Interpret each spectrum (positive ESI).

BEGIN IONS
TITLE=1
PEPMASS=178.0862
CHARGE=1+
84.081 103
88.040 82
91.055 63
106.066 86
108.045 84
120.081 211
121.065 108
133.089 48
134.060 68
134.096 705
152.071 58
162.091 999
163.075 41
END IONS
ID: Composition C10H12NO2+; not identified further. It comes off at 3.2 min.

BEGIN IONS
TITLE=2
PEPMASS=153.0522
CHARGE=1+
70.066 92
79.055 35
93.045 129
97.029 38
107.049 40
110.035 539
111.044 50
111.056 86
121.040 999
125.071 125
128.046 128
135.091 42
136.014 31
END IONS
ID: Best ion formula, uncertain: C6H10NaO3+. This scan alone may not settle the call. It comes off at 2.8 min.

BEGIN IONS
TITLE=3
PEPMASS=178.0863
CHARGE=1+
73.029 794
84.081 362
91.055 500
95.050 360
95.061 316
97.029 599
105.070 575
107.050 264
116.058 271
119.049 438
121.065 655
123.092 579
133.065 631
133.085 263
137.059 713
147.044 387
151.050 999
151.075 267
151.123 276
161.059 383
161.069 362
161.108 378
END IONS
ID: Composition C10H12NO2+; not identified further. It comes off at 3.4 min.
Peaks:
- 73.029 C3H5O2+ (loss of C7H7N)
- 91.055 C7H7+ (loss of C3H5NO2)
- 95.050 C6H7O+ (loss of C4H5NO)
- 97.029 C5H5O2+ (loss of C5H7N)
- 105.070 C8H9+ (loss of C2H3NO2)
- 107.050 C7H7O+ (loss of C3H5NO)
- 119.049 C8H7O+ (loss of C2H5NO)
- 121.065 C8H9O+ (loss of C2H3NO)
- 133.065 C9H9O+ (loss of CH3NO)
- 137.059 C8H9O2+ (loss of C2H3N)
- 147.044 C9H7O2+ (loss of CH5N)
- 151.075 C9H11O2+ (loss of HCN)
- 161.059 C10H9O2+ (loss of NH3)

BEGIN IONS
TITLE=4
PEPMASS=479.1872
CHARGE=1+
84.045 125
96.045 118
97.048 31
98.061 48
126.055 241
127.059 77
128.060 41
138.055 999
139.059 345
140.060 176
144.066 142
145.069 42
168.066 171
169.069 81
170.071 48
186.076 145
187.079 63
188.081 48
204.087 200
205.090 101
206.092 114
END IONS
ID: Likely (NAG)(NAM)-None, CC(=O)NC1C(OC2C(CO)OC(O)C(NC(C)=O)C2OC(C)C(=O)O)OC(CO)C(O)C1O or a close isomer (C19H32N2O13, [M+H-H2O]+). Likely class: Organooxygen compounds. It comes off at 3.0 min.
Candidates, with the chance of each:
- (NAG)(NAM)-None, CC(=O)NC1C(OC2C(CO)OC(O)C(NC(C)=O)C2OC(C)C(=O)O)OC(CO)C(O)C1O as [M+H-H2O]+ (12%)
- (NAG)(anNAM)-None, CC(=O)NC1C(OC2C3COC(O3)C(NC(C)=O)C2OC(C)C(=O)O)OC(CO)C(O)C1O as [M+H]+ (4%)
- none of these (84%)
Peaks:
- 84.045 C4H6NO+
- 96.045 C5H6NO+
- 98.061 C5H8NO+
- 126.055 C6H8NO2+
- 138.055 C7H8NO2+
- 144.066 C6H10NO3+
- 168.066 C8H10NO3+
- 186.076 C8H12NO4+
- 204.087 C8H14NO5+

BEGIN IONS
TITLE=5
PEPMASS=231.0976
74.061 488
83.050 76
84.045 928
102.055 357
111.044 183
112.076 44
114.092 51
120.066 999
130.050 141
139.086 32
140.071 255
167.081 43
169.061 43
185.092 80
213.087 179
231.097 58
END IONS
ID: Tentatively Glu-Thr, CC(O)C(NC(=O)C(N)CCC(=O)O)C(=O)O or a related isomer (C9H16N2O6, [M+H-H2O]+). Likely class: Carboxylic acids and derivatives. It comes off at 2.7 min.
Candidates, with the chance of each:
- CC(O)C(NC(=O)C1CCC(=O)N1)C(=O)O as [M+H]+ (25%)
- Glu-Thr, CC(O)C(NC(=O)C(N)CCC(=O)O)C(=O)O as [M+H-H2O]+ (20%)
- gamma-glutamylthreonine, CC(O)C(NC(=O)CCC(N)C(=O)O)C(=O)O as [M+H-H2O]+ (4%)
- none of these (51%)
Peaks:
- 74.061 C3H8NO+ (loss of C6H7NO4)
- 83.050 C5H7O+ (loss of C4H8N2O4)
- 84.045 C4H6NO+ (loss of C5H9NO4)
- 102.055 C4H8NO2+ (loss of C5H7NO3)
- 111.044 C6H7O2+ (loss of C3H8N2O3)
- 112.076 C6H10NO+ (loss of C3H5NO4)
- 114.092 C6H12NO+ (loss of C3H3NO4)
- 120.066 C4H10NO3+ (loss of C5H5NO2)
- 130.050 C5H8NO3+ (loss of C4H7NO2)
- 140.071 C7H10NO2+ (loss of C2H5NO3)
- 167.081 C8H11N2O2+ (loss of CH2O2 + H2O)
- 169.061 C7H9N2O3+ (loss of C2H6O2)
- 185.092 C8H13N2O3+ (loss of CH2O2)
- 213.087 C9H13N2O4+ (loss of H2O)
- 231.097 precursor

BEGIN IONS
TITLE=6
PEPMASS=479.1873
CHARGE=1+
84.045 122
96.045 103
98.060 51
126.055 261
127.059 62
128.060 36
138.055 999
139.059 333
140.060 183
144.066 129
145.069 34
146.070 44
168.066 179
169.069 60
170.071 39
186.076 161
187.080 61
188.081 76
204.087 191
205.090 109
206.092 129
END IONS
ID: Likely (NAG)(NAM)-None, CC(=O)NC1C(OC2C(CO)OC(O)C(NC(C)=O)C2OC(C)C(=O)O)OC(CO)C(O)C1O or a close isomer (C19H32N2O13, [M+H-H2O]+). Likely class: Organooxygen compounds. It comes off at 3.0 min.
Candidates, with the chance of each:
- (NAG)(NAM)-None, CC(=O)NC1C(OC2C(CO)OC(O)C(NC(C)=O)C2OC(C)C(=O)O)OC(CO)C(O)C1O as [M+H-H2O]+ (12%)
- (NAG)(anNAM)-None, CC(=O)NC1C(OC2C3COC(O3)C(NC(C)=O)C2OC(C)C(=O)O)OC(CO)C(O)C1O as [M+H]+ (4%)
- none of these (84%)
Peaks:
- 84.045 C4H6NO+
- 96.045 C5H6NO+
- 98.060 C5H8NO+
- 126.055 C6H8NO2+
- 138.055 C7H8NO2+
- 144.066 C6H10NO3+
- 168.066 C8H10NO3+
- 186.076 C8H12NO4+
- 204.087 C8H14NO5+

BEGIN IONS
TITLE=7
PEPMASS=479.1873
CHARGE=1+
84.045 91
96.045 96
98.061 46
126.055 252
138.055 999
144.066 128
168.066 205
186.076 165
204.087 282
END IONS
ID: Likely (NAG)(NAM)-None, CC(=O)NC1C(OC2C(CO)OC(O)C(NC(C)=O)C2OC(C)C(=O)O)OC(CO)C(O)C1O or a close isomer (C19H32N2O13, [M+H-H2O]+). Likely class: Organooxygen compounds. It comes off at 3.6 min.
Candidates, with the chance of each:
- (NAG)(NAM)-None, CC(=O)NC1C(OC2C(CO)OC(O)C(NC(C)=O)C2OC(C)C(=O)O)OC(CO)C(O)C1O as [M+H-H2O]+ (26%)
- (NAG)(anNAM)-None, CC(=O)NC1C(OC2C3COC(O3)C(NC(C)=O)C2OC(C)C(=O)O)OC(CO)C(O)C1O as [M+H]+ (7%)
- beta-MurNAc-(1->4)-GlcpNAc, CC(=O)NC1C(O)OC(CO)C(OC2OC(CO)C(O)C(OC(C)C(=O)O)C2NC(C)=O)C1O as [M+H-H2O]+ (7%)
- CC(=O)NC1C(OC(=O)C(C)OC2C(O)C(CO)OC(O)C2NC(C)=O)OC(CO)C(O)C1O as [M+H-H2O]+ (3%)
- none of these (57%)
Peaks:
- 84.045 C4H6NO+
- 96.045 C5H6NO+
- 98.061 C5H8NO+
- 126.055 C6H8NO2+
- 138.055 C7H8NO2+
- 144.066 C6H10NO3+
- 168.066 C8H10NO3+
- 186.076 C8H12NO4+
- 204.087 C8H14NO5+

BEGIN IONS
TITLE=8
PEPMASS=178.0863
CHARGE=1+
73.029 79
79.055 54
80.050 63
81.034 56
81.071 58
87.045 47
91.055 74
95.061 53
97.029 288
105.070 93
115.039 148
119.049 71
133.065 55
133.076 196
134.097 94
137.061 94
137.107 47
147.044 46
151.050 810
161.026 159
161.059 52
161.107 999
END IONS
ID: Best ion formula, uncertain: C10H12NO2+. Much of the strong signal is not assigned to this ion. It comes off at 2.9 min.

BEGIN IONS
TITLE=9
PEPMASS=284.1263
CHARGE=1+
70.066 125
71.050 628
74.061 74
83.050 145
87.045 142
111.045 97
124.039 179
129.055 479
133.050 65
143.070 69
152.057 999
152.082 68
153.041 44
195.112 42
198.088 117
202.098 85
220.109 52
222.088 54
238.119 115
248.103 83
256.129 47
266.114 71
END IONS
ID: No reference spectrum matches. No confident formula. Low-mass fragments fit 152.082 C7H10N3O+, 143.070 C7H11O3+, 133.050 C5H9O4+, 129.055 C6H9O3+, 124.039 C6H6NO2+, 111.045 C6H7O2+, 87.045 C4H7O2+, 83.050 C5H7O+. It comes off at 3.2 min.

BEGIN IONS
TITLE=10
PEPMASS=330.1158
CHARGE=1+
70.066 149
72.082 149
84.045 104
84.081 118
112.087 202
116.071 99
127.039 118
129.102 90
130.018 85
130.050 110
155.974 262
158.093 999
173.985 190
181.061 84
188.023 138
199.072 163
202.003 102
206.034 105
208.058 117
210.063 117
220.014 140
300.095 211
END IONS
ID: Composition C12H21NNaO8+; not identified further. This scan alone may not settle the call. It comes off at 2.7 min.

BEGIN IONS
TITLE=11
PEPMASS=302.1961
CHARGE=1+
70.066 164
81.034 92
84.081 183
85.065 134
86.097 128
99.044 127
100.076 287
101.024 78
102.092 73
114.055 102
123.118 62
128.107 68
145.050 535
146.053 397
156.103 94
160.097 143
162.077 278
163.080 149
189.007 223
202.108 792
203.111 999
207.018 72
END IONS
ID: Best ion formula, uncertain: C15H28NO5+. It comes off at 3.7 min.
Candidates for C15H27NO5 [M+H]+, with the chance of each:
- CC1(C)CC(O)CC(C)(C)N1C(CCCC(=O)O)C(=O)O (in silico) (6%)
- CC1(C)CC(O)CC(C)(C)N1CCOC(=O)CCOC=O (5%)
- CC1(C)CC(O)CC(C)(C)N1CCOC(=O)CCC(=O)O (3%)
- none of these (86%)
Peaks:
- 70.066 C4H8N+
- 81.034 C5H5O+
- 84.081 C5H10N+
- 85.065 C5H9O+
- 86.097 C5H12N+
- 99.044 C5H7O2+
- 100.076 C5H10NO+
- 101.024 C4H5O3+
- 102.092 C5H12NO+
- 114.055 C5H8NO2+ (loss of C10H20O3)
- 123.118 C9H15+ (loss of C6H13NO5)
- 128.107 C7H14NO+ (loss of C8H14O4)
- 145.050 C6H9O4+ (loss of C9H19NO)
- 156.103 C8H14NO2+ (loss of C7H14O3)
- 160.097 C7H14NO3+ (loss of C8H14O2)
- 162.077 C6H12NO4+ (loss of C9H16O)
- 202.108 C9H16NO4+ (loss of C6H12O)

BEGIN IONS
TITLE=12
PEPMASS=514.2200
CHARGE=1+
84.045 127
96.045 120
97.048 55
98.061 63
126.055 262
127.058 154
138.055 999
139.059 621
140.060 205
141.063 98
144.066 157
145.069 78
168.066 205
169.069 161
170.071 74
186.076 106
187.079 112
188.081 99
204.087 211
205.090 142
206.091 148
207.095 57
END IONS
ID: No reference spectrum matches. No confident formula. Low-mass fragments fit 168.066 C8H10NO3+, 144.066 C6H10NO3+, 138.055 C7H8NO2+, 126.055 C6H8NO2+, 98.061 C5H8NO+, 96.045 C5H6NO+, 84.045 C4H6NO+. It comes off at 3.1 min.

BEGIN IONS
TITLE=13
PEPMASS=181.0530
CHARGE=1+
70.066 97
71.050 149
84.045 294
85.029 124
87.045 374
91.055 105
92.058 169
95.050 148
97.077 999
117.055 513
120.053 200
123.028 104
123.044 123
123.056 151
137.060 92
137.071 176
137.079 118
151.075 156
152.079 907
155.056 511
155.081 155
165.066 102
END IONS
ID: Best ion formula, uncertain: C6H13O4S+. This spectrum alone may not be enough to confirm it. Much of the strong signal is not assigned to this ion. It comes off at 2.9 min.

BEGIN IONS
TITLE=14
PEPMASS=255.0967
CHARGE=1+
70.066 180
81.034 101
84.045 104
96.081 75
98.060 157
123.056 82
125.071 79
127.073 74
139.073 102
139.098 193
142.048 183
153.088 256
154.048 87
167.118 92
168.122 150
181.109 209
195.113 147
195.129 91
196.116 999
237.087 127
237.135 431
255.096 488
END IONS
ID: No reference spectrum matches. No confident formula. Precursor loses H2O to 237.087. Low-mass fragments fit 167.118 C9H15N2O+, 139.098 C6H11N4+, 125.071 C6H9N2O+, 123.056 C6H7N2O+, 98.060 C5H8NO+, 96.081 C6H10N+, 84.045 C4H6NO+. It comes off at 2.8 min.

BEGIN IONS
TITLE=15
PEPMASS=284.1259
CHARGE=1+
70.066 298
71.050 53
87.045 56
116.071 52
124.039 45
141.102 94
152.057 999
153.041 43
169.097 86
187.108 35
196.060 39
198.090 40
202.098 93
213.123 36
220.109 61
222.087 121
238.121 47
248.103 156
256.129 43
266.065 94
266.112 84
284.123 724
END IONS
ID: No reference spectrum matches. No confident formula. Low-mass fragments fit 169.097 C8H13N2O2+, 141.102 C7H13N2O+, 116.071 C5H10NO2+, 87.045 C4H7O2+. It comes off at 2.8 min.

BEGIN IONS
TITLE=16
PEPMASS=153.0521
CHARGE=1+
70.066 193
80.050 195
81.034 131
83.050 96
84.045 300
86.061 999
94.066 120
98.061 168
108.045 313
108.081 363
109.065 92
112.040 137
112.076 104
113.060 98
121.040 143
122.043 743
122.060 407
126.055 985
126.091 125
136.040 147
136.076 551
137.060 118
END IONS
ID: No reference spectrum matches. No confident formula. Low-mass fragments fit 113.060 C6H9O2+, 108.045 C6H6NO+, 86.061 C4H8NO+, 80.050 C5H6N+. It comes off at 2.9 min.

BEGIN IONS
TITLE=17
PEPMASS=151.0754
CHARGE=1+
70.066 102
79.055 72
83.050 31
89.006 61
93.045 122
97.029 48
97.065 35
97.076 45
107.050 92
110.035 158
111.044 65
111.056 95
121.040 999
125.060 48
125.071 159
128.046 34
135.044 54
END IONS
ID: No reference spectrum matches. No confident formula. Low-mass fragments fit 111.056 C5H7N2O+, 111.044 C6H7O2+, 110.035 C4H4N3O+, 107.050 C7H7O+, 93.045 C5H5N2+. It comes off at 3.0 min.

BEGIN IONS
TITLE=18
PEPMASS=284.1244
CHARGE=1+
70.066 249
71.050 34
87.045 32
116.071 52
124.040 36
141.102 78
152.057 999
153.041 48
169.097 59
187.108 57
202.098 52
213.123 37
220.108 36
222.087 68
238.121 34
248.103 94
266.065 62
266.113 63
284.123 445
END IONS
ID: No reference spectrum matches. No confident formula. Low-mass fragments fit 169.097 C8H13N2O2+, 141.102 C7H13N2O+, 116.071 C5H10NO2+. It comes off at 2.7 min.

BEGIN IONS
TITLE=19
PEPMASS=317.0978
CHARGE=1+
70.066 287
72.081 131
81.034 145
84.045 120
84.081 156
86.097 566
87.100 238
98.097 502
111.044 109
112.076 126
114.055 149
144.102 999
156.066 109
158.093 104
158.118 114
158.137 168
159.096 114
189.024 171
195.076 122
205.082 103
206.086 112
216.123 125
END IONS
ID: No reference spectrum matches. Candidate ion formulas, none certain: C12H17N2O8+, score 0.62. The first would be C12H16N2O8 as [M+H]+. If C12H17N2O8+: peaks explained: 205.082 C7H13N2O5+, 195.076 C9H11N2O3+, 156.066 C7H10NO3+, 144.102 C7H14NO2+, 114.055 C5H8NO2+, 112.076 C6H10NO+, 111.044 C6H7O2+, 98.097 C6H12N+, 86.097 C5H12N+, 84.081 C5H10N+, 84.045 C4H6NO+, 81.034 C5H5O+, 72.081 C4H10N+, 70.066 C4H8N+. It comes off at 2.8 min.

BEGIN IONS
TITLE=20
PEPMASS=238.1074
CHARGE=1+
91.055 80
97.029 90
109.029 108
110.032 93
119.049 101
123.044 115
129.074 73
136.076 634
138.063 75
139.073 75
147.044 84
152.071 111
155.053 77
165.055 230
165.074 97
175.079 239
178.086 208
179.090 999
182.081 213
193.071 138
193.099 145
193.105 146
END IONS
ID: Composition C12H16NO4+; not identified further. It comes off at 2.8 min.
Peaks:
- 91.055 C7H7+ (loss of C5H9NO4)
- 97.029 C5H5O2+ (loss of C7H11NO2)
- 109.029 C6H5O2+ (loss of C6H11NO2)
- 119.049 C8H7O+ (loss of C4H9NO3)
- 123.044 C7H7O2+ (loss of C5H9NO2)
- 136.076 C8H10NO+ (loss of C4H6O3)
- 147.044 C9H7O2+ (loss of C3H9NO2)
- 152.071 C8H10NO2+ (loss of C4H6O2)
- 165.055 C9H9O3+ (loss of C3H7NO)
- 178.086 C10H12NO2+ (loss of C2H4O2)
- 182.081 C9H12NO3+ (loss of C3H4O)

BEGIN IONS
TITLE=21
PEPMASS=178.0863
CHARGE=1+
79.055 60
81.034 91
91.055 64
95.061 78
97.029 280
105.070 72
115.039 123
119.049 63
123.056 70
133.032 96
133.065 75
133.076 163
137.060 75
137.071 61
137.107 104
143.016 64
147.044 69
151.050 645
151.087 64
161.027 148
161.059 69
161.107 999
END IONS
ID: Best ion formula, uncertain: C10H12NO2+. Much of the strong signal is not assigned to this ion. It comes off at 3.0 min.

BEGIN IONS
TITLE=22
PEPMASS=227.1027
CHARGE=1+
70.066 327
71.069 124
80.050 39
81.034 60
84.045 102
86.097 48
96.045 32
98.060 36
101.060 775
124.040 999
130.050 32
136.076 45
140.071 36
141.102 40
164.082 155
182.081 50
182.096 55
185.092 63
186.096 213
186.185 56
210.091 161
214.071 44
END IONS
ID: Ion C10H15N2O4+, likely [M+H]+ of C10H14N2O4; structure open. It comes off at 2.9 min.
Peaks:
- 70.066 C4H8N+ (loss of C6H7NO4)
- 81.034 C5H5O+ (loss of C5H10N2O3)
- 84.045 C4H6NO+ (loss of C6H9NO3)
- 86.097 C5H12N+ (loss of C5H3NO4)
- 101.060 C5H9O2+ (loss of C5H6N2O2)
- 124.040 C6H6NO2+ (loss of C4H9NO2)
- 136.076 C8H10NO+ (loss of C2H5NO3)
- 141.102 C7H13N2O+ (loss of C3H2O3)
- 182.081 C9H12NO3+ (loss of CH3NO)
- 185.092 C8H13N2O3+ (loss of C2H2O)

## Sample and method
Study organism: Streptomyces
Mass spectrometer: Q Exactive
Study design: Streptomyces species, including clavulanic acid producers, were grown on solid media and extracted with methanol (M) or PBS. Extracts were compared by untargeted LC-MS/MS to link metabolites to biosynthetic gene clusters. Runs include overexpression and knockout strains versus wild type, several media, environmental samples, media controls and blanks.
Sample metadata: extract: methanol; genotype: wild type
Dataset: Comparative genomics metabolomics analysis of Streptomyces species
